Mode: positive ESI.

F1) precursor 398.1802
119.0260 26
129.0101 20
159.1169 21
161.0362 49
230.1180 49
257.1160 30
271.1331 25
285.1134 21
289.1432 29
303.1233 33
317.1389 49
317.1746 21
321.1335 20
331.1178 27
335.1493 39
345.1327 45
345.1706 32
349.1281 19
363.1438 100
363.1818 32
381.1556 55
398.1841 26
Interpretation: Neutral losses: H2O + NH3 to 363.1438. Composition C19H28NO8+; not identified further. This scan alone may not settle the call. Confidence 0.93. Retention 5.3 min.

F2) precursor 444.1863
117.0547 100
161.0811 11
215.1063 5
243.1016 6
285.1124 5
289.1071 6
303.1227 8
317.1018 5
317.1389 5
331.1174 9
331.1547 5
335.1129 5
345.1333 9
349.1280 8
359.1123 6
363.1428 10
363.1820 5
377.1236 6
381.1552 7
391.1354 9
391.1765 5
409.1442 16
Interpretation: Fragments: 345.1333 C19H21O6+, 331.1174 C18H19O6+, 161.0811 C7H13O4+, 117.0547 C5H9O3+. Likely formula C20H26O10 ([M+NH4]+, ion C20H30NO10+). Confidence 0.75. Retention 5.3 min.

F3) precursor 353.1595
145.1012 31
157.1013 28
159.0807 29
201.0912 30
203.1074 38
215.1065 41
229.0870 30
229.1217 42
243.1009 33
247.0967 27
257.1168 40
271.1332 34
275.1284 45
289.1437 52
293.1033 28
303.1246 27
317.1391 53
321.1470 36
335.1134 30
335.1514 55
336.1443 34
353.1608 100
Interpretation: Neutral losses: 2 H2O to 317.1391, CH2O2 + H2O to 289.1437. Tentative composition C18H25O7+. Confidence 0.60. Retention 5.1 min.

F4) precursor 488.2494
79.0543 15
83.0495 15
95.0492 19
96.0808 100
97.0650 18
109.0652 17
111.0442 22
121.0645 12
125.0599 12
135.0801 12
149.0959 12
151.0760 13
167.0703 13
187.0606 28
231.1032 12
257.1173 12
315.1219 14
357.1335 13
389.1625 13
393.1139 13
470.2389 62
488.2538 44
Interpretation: Neutral losses: H2O to 470.2389. Composition C23H38NO10+; not identified further. This scan alone may not settle the call. Confidence 0.96. Retention 5.2 min.

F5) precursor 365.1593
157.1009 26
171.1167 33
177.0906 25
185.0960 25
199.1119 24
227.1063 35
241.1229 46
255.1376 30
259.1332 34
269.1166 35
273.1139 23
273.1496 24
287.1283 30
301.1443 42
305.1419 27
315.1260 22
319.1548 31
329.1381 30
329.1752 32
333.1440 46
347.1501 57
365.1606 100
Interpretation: Neutral losses: 2 H2O to 329.1381, CH2O2 to 319.1548, CH2O2 + H2O to 301.1443, C6H12O6 to 185.0960. Fragments: 347.1501 C19H23O6+, 241.1229 C16H17O2+. Likely formula C19H24O7 ([M+H]+, ion C19H25O7+). Confidence 0.84. Retention 5.6 min.

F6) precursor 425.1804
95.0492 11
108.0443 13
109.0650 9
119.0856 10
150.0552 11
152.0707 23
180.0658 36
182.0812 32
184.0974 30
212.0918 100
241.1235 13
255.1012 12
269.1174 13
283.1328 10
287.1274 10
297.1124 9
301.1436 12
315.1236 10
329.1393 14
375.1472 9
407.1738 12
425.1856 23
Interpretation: Composition C21H29O9+; not identified further. This scan alone may not settle the call. Much of the strong signal is not assigned to this ion. Retention 5.6 min.

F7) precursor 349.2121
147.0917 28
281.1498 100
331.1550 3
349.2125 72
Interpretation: Neutral losses: C5H8 to 281.1498. Assigned ions: 281.1498 C14H21N2O4+, 147.0917 C9H11N2+. Tentative composition C19H29N2O4+. Confidence 0.58. Retention 5.3 min.

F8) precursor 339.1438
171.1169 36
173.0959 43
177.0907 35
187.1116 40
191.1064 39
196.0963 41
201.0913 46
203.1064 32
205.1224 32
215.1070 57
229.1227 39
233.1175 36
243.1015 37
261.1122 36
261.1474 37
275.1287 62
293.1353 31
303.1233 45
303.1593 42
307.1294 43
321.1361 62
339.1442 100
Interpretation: Neutral losses: 2 H2O to 303.1233, CH2O2 + H2O to 275.1287, C6H10O5 to 177.0907. Assigned ions: 303.1233 C17H19O5+, 275.1287 C16H19O4+, 215.1070 C14H15O2+, 201.0913 C13H13O2+, 187.1116 C13H15O+, 173.0959 C12H13O+. Likely formula C17H22O7 ([M+H]+, ion C17H23O7+). Confidence 0.93. Retention 5.0 min.

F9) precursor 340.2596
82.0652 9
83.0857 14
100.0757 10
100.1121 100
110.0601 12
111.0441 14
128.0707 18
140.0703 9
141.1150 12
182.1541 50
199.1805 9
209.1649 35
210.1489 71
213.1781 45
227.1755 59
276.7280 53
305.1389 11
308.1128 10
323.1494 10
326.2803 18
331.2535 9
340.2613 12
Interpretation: Peaks explained: 227.1755 C12H23N2O2+, 210.1489 C12H20NO2+, 182.1541 C11H20NO+, 100.1121 C6H14N+. Tentative composition C18H34N3O3+. Confidence 0.50. Retention 5.5 min.

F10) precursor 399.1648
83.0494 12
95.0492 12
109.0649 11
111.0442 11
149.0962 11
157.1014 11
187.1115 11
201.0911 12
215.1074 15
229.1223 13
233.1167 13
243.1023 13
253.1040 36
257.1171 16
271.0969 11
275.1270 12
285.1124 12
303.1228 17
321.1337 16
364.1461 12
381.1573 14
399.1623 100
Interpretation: Fragments with one fitting formula: 109.0649 C7H9O+, 95.0492 C6H7O+, 83.0494 C5H7O+. Retention 5.4 min.

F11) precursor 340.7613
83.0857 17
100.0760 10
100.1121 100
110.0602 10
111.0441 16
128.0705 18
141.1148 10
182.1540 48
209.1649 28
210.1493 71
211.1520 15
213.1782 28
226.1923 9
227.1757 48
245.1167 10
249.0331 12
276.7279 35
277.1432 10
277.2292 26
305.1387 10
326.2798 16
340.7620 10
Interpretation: Fragments with one fitting formula: 128.0705 C6H10NO2+, 100.1121 C6H14N+, 83.0857 C6H11+. Retention 5.5 min.

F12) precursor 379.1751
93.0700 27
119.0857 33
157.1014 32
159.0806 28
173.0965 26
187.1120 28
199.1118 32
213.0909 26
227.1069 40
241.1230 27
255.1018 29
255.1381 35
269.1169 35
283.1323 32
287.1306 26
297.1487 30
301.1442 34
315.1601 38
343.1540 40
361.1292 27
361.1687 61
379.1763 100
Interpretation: Neutral losses: 2 H2O to 343.1540, CH2O2 + H2O to 315.1601, C6H12O6 to 199.1118. Assigned ions: 343.1540 C20H23O5+, 227.1069 C15H15O2+. Likely formula C20H26O7 ([M+H]+, ion C20H27O7+). Confidence 0.92. Retention 5.5 min.
Possible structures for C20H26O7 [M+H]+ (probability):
- Chaparrinone, CC1=CC(=O)C(O)C2(C)C1CC1OC(=O)CC3C(C)C(O)C4(O)OCC13C42 0.15
- Triptriolide, CC(C)C1(O)C(O)C2OC23C2(C)CCC4=C(COC4=O)C2CC2OC23C1O 0.06
- other 0.79

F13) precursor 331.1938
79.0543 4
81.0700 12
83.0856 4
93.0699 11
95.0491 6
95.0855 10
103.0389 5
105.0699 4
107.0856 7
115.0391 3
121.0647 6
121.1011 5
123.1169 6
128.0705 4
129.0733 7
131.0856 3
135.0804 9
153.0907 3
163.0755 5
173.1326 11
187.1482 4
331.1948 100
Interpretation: Fragments with one fitting formula: 173.1326 C13H17+, 93.0699 C7H9+, 81.0700 C6H9+. Retention 5.0 min.

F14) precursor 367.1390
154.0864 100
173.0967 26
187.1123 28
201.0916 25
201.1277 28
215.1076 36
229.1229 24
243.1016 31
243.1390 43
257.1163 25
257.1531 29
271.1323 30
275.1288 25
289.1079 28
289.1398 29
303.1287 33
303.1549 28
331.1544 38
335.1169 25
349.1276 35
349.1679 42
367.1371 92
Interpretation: Neutral losses: H2O to 349.1276. Peaks explained: 349.1276 C18H21O7+, 243.1390 C16H19O2+, 243.1016 C15H15O3+, 215.1076 C14H15O2+. Likely formula C18H22O8 ([M+H]+, ion C18H23O8+). Confidence 0.82. Retention 5.3 min.

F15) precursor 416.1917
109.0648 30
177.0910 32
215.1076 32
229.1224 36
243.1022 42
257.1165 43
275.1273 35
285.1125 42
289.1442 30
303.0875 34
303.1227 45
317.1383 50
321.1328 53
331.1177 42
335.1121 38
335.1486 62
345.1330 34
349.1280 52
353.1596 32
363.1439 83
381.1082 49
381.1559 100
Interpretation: Neutral losses: H2O + NH3 to 381.1559. Fragment formulas: 363.1439 C19H23O7+, 335.1486 C18H23O6+, 321.1328 C17H21O6+. Likely formula C19H26O9 ([M+NH4]+, ion C19H30NO9+). Confidence 0.86. Retention 5.2 min.

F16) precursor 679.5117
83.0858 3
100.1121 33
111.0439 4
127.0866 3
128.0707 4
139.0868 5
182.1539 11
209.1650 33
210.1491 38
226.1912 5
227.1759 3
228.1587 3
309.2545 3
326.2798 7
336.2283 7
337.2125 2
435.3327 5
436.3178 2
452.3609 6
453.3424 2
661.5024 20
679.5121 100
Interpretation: Neutral losses: H2O to 661.5024. Peaks explained: 661.5024 C36H65N6O5+, 210.1491 C12H20NO2+, 209.1650 C12H21N2O+, 100.1121 C6H14N+. [M+H]+ of C36H66N6O6; a weak lead is O=C1CCCCC(=O)NCCCCCCNC(=O)CCCCC(=O)NCCCCCCNC(=O)CCCCC(=O)NCCCCCCN1 or something close to it. Likely class: Lactams. Confidence 0.51. Retention 5.5 min.
Possible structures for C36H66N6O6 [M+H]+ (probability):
- O=C1CCCCC(=O)NCCCCCCNC(=O)CCCCC(=O)NCCCCCCNC(=O)CCCCC(=O)NCCCCCCN1 0.35
- other 0.65

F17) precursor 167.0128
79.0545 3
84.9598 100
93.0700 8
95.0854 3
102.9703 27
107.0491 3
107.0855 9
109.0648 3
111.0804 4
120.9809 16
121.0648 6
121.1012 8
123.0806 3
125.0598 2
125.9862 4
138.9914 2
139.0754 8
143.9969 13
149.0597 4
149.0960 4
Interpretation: Reads as inorganic or metal-containing ion. Confidence 0.80. Retention 5.3 min.

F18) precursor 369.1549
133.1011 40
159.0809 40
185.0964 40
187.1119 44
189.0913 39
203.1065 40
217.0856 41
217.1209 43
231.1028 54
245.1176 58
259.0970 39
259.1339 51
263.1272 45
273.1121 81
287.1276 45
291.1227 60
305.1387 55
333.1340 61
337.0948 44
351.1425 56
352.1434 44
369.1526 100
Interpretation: Neutral losses: 2 H2O to 333.1340, CH2O2 + H2O to 305.1387, C6H12O6 to 189.0913. Likely formula C18H24O8 ([M+H]+, ion C18H25O8+). Confidence 0.88. Retention 5.3 min.

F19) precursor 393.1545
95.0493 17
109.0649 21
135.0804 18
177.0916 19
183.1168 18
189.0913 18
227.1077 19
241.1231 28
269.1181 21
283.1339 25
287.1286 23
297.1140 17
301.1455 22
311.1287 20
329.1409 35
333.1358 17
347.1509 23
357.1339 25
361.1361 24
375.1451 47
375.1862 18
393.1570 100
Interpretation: Neutral losses: H2O to 375.1451, 2 H2O to 357.1339. Assigned ions: 375.1451 C20H23O7+, 357.1339 C20H21O6+, 287.1286 C17H19O4+, 283.1339 C18H19O3+, 269.1181 C17H17O3+, 241.1231 C16H17O2+. Likely formula C20H24O8 ([M+H]+, ion C20H25O8+). Confidence 0.87. Retention 5.1 min.

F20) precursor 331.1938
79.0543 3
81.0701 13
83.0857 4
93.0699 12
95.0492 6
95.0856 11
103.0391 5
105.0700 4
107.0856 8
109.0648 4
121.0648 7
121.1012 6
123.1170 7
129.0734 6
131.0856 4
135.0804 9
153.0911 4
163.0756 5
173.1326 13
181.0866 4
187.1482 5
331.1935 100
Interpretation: Candidate ion formulas, none certain: C17H31O4S+ 0.70. Top candidate: [M+H]+ of C17H30O4S. If C17H31O4S+: main product ions: 173.1326 C13H17+, 81.0701 C6H9+. Retention 5.5 min.

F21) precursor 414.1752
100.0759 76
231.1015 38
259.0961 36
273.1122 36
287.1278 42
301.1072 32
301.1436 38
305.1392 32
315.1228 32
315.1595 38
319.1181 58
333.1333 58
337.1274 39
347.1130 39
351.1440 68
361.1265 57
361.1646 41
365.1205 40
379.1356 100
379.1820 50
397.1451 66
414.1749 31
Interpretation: Composition C19H28NO9+; not identified further. Confidence 0.98. Retention 5.1 min.

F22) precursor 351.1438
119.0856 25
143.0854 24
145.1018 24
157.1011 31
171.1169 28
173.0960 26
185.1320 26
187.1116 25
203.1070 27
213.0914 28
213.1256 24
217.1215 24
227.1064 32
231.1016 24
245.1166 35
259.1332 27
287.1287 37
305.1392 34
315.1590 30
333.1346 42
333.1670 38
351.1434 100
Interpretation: Neutral losses: H2O to 333.1346, CH2O2 to 305.1392, CH2O2 + H2O to 287.1287. Likely formula C18H22O7 ([M+H]+, ion C18H23O7+). Confidence 0.71. Retention 5.4 min.
Possible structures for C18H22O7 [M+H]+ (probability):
- CC1C(=O)OC2CC34C5CC(C(C)(C)C)C3C(=O)OC4(C(=O)O5)C21O 0.06
- CC(O)C1OC(=O)C=C2C3(C)C(O)CCC4(C)C(=O)OC(C43)C3OC213 0.04
- other 0.90

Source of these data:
Source given for the study: environmental samples
Acquired on: Q Exactive
Method: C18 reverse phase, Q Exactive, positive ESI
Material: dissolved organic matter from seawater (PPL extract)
Extract: solid phase extraction (PPL), methanol
Title: Lab ETNP 2017 and 2018
Repository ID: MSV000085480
